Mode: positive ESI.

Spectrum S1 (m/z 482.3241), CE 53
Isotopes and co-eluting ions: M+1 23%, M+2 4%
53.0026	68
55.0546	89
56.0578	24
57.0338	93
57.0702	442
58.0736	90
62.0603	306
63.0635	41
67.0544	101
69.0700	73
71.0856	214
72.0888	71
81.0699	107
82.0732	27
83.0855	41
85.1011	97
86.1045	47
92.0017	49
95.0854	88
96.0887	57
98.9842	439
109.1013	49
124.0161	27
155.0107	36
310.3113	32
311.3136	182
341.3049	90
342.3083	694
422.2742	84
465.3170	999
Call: Composition C23H49NO7P+; not identified further. Observed at 7.8 min.

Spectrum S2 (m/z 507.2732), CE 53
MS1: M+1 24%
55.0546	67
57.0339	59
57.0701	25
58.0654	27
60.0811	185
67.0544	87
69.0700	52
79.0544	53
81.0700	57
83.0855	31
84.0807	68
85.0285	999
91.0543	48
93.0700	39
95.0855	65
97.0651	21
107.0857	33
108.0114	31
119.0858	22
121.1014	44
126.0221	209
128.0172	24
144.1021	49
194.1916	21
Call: Best ion formula, uncertain: C23H43N2O8S+. Observed at 7.8 min.
Assigned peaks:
m/z 55.0546 C4H7+
m/z 57.0339 C3H5O+
m/z 60.0811 C3H10N+
m/z 67.0544 C5H7+
m/z 69.0700 C5H9+
m/z 79.0544 C6H7+
m/z 81.0700 C6H9+
m/z 84.0807 C5H10N+
m/z 85.0285 C4H5O2+
m/z 91.0543 C7H7+
m/z 95.0855 C7H11+
m/z 121.1014 C9H13+
m/z 126.0221 C2H8NO3S+
m/z 144.1021 C7H14NO2+

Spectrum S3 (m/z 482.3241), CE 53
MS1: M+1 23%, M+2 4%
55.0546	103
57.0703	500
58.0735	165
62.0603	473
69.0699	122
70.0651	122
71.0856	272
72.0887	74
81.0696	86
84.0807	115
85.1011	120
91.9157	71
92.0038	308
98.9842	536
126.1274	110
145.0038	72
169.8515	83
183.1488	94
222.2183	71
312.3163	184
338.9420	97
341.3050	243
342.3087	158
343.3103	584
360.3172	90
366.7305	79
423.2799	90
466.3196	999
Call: Composition C23H49NO7P+; not identified further. Class: Glycerophospholipids. Observed at 7.8 min.
Assigned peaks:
m/z 55.0546 C4H7+
m/z 57.0703 C4H9+
m/z 62.0603 C2H8NO+
m/z 69.0699 C5H9+
m/z 70.0651 C4H8N+
m/z 71.0856 C5H11+
m/z 81.0696 C6H9+
m/z 84.0807 C5H10N+
m/z 85.1011 C6H13+
m/z 98.9842 H4O4P+
m/z 126.1274 C8H16N+
m/z 341.3050 C21H41O3+

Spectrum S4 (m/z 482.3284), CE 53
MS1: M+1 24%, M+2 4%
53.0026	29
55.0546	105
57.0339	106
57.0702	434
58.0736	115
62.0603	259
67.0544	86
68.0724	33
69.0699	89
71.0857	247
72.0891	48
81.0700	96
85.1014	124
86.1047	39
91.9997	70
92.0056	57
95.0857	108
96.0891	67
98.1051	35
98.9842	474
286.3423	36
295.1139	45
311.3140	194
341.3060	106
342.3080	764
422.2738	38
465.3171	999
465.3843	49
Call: Low-mass fragments fit 95.0857 C7H11+, 85.1014 C6H13+, 81.0700 C6H9+, 71.0857 C5H11+, 69.0699 C5H9+, 67.0544 C5H7+, 62.0603 C2H8NO+, 57.0702 C4H9+, 57.0339 C3H5O+, 55.0546 C4H7+. No formula scored well. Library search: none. Observed at 7.8 min.

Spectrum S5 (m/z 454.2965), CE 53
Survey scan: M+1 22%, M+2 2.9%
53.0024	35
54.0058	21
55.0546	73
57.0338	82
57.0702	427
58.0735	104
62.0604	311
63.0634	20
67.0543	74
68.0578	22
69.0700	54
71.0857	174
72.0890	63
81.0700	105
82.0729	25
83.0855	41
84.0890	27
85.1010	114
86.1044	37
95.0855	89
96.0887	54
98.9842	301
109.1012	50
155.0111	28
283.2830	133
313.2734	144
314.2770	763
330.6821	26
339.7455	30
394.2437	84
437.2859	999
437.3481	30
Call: Low-mass fragments fit 109.1012 C8H13+, 95.0855 C7H11+, 85.1010 C6H13+, 81.0700 C6H9+, 71.0857 C5H11+, 69.0700 C5H9+, 67.0543 C5H7+, 62.0604 C2H8NO+, 57.0702 C4H9+, 57.0338 C3H5O+, 55.0546 C4H7+. No formula scored well. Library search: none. Observed at 7.8 min.

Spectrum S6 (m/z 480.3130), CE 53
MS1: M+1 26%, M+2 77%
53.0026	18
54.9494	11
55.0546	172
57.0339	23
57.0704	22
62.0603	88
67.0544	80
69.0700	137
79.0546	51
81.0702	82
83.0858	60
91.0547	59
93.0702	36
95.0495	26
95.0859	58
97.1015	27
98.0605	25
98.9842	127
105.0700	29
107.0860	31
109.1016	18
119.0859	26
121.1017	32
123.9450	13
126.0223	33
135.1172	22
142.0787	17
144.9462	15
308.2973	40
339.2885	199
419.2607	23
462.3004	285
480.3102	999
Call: Low-mass fragments fit 135.1172 C10H15+, 121.1017 C9H13+, 119.0859 C9H11+, 109.1016 C8H13+, 107.0860 C8H11+, 105.0700 C8H9+, 98.0605 C5H8NO+, 97.1015 C7H13+, 95.0859 C7H11+, 95.0495 C6H7O+, 93.0702 C7H9+, 91.0547 C7H7+, 83.0858 C6H11+, 81.0702 C6H9+, 79.0546 C6H7+, 69.0700 C5H9+, 67.0544 C5H7+, 62.0603 C2H8NO+, 57.0704 C4H9+, 57.0339 C3H5O+, 55.0546 C4H7+. No formula scored well. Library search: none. Observed at 7.8 min.

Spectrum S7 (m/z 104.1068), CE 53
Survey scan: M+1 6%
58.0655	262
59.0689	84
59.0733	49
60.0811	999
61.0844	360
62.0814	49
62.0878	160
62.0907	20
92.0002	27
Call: Likely Choline, C[N+](C)(C)CCO or a close isomer (C5H14NO, [M]+). Class: Organonitrogen compounds. Observed at 7.9 min.
Candidates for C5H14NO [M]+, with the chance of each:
Choline, C[N+](C)(C)CCO (47%)
none of these (53%)
Assigned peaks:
m/z 58.0655 C3H8N+ (loss of C2H6O)
m/z 60.0811 C3H10N+ (loss of C2H4O)

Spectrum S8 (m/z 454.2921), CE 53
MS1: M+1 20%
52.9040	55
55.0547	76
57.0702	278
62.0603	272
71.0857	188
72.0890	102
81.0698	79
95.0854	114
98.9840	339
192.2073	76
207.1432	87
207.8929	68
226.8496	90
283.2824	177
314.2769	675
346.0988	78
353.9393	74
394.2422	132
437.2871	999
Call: Composition C21H45NO7P+; not identified further. Observed at 7.9 min.

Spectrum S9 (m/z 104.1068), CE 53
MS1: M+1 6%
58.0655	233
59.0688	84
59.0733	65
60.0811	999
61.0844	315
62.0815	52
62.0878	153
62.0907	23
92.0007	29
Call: Likely Choline, C[N+](C)(C)CCO or a close isomer (C5H14NO, [M]+). Class: Organonitrogen compounds. Observed at 7.9 min.
Candidates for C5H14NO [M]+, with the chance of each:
Choline, C[N+](C)(C)CCO (47%)
none of these (53%)
Assigned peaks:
m/z 58.0655 C3H8N+ (loss of C2H6O)
m/z 60.0811 C3H10N+ (loss of C2H4O)

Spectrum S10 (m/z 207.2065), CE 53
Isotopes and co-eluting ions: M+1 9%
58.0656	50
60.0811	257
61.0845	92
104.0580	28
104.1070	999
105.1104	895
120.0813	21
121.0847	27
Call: The ion at 104.1070 would be the monomer if this is a proton-bound dimer. Low-mass fragments fit 104.1070 C5H14NO+, 60.0811 C3H10N+. No formula scored well. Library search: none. Observed at 8.0 min.

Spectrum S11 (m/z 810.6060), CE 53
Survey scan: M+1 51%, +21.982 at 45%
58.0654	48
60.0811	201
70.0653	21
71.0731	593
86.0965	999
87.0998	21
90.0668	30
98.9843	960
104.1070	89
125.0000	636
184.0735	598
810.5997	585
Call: Low-mass fragments fit 104.1070 C5H14NO+, 86.0965 C5H12N+, 60.0811 C3H10N+. No formula scored well. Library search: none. Observed at 8.1 min.

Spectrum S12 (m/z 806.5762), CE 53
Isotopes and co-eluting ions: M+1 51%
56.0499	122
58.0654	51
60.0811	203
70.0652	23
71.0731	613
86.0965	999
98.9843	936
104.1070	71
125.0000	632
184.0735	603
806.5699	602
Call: Low-mass fragments fit 104.1070 C5H14NO+, 86.0965 C5H12N+, 60.0811 C3H10N+, 58.0654 C3H8N+, 56.0499 C3H6N+. No formula scored well. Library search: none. Observed at 8.1 min.

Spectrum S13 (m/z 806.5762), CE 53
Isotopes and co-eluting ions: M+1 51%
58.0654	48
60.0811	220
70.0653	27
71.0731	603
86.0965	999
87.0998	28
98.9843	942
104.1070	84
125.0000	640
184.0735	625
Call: Low-mass fragments fit 104.1070 C5H14NO+, 86.0965 C5H12N+, 60.0811 C3H10N+. No formula scored well. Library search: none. Observed at 8.1 min.

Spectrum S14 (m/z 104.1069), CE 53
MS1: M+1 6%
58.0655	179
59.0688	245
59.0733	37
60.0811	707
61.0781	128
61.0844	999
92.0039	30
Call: Choline, C[N+](C)(C)CCO; C5H14NO, [M]+. No standard was run. Much of the strong signal is not assigned to this ion. Observed at 8.1 min.

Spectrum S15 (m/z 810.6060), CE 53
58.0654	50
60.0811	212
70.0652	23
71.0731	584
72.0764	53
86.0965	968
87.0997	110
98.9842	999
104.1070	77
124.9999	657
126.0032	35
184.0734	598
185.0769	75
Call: Low-mass fragments fit 104.1070 C5H14NO+, 86.0965 C5H12N+, 60.0811 C3H10N+, 58.0654 C3H8N+. No formula scored well. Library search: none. Observed at 8.1 min.

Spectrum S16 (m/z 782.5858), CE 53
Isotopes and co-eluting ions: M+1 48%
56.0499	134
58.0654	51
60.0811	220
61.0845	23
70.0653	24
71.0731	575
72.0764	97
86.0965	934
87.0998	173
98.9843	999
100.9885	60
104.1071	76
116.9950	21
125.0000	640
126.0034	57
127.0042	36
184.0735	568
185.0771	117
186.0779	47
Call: Low-mass fragments fit 104.1071 C5H14NO+, 86.0965 C5H12N+, 60.0811 C3H10N+, 58.0654 C3H8N+, 56.0499 C3H6N+. No formula scored well. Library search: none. Observed at 8.1 min.

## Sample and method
Source: Mus musculus
Instrument: Thermo Q Exactive Orbitrap
Treatment: intracerebroventricular leptin
Material: duodenum intestinal content
Dose: 3 µg per mouse
Time: 4 h after injection
Sample: chromatography: HILIC; Merck SeQuant ZIC-HILIC (150 x 2.1 mm, 5 µm); sample source: Intestinal content
Title: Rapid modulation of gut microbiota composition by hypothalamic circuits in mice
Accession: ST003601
